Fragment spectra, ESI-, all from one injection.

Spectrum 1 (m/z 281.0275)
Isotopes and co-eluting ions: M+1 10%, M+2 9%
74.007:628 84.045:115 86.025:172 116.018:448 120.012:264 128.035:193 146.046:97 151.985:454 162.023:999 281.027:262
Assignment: [M-H]- of C8H14N2O5S2; best candidate, uncertain: n-monoacetylcystine, CC(=O)NC(CSSCC(N)C(=O)O)C(=O)O. RT 52 s. Energy setting: 30.
Peak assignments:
- m/z 74.007 C2H4NS-
- m/z 84.045 C4H6NO- loss of C4H7NO4S2
- m/z 86.025 C3H4NO2- loss of C5H9NO3S2
- m/z 116.018 C4H6NOS- loss of C4H7NO4S
- m/z 120.012 C3H6NO2S- loss of C5H7NO3S
- m/z 128.035 C5H6NO3- loss of C3H7NO2S2
- m/z 146.046 C5H8NO4- loss of C3H5NOS2
- m/z 151.985 C3H6NO2S2- loss of C5H7NO3
- m/z 162.023 C5H8NO3S- loss of C3H5NO2S
- m/z 281.027 C8H13N2O5S2- (precursor)
Structure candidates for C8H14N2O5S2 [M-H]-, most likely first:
- n-monoacetylcystine, CC(=O)NC(CSSCC(N)C(=O)O)C(=O)O 0.62
- CC(=O)OC(=O)C(N)CSSCC(N)C(=O)O 0.04
- CC(=O)C(SSCC(N)C(=O)O)C(N)C(=O)O 0.04
- something else 0.30

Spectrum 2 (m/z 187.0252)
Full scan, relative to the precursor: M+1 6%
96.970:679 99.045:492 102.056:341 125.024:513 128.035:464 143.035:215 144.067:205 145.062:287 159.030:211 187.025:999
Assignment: C7H7O6-; most likely C7H8O6 as [M-H]-. No structure assigned. RT 55 s. Energy setting: 30.

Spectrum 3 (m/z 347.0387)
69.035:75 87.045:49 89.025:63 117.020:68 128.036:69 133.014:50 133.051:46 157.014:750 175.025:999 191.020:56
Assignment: Tentative composition C10H16ClO11-. This ion alone may not settle the call. The spectrum may be mixed. RT 56 s. Energy setting: 30.
Peak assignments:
- m/z 69.035 C4H5O-
- m/z 87.045 C4H7O2-
- m/z 89.025 C3H5O3-
- m/z 117.020 C4H5O4-
- m/z 133.014 C4H5O5-
- m/z 133.051 C5H9O4-
- m/z 157.014 C6H5O5- loss of C4H11ClO6
- m/z 175.025 C6H7O6- loss of C4H9ClO5
- m/z 191.020 C6H7O7- loss of C4H9ClO4

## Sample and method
Acquired on: Thermo Scientific Q Exactive Plus
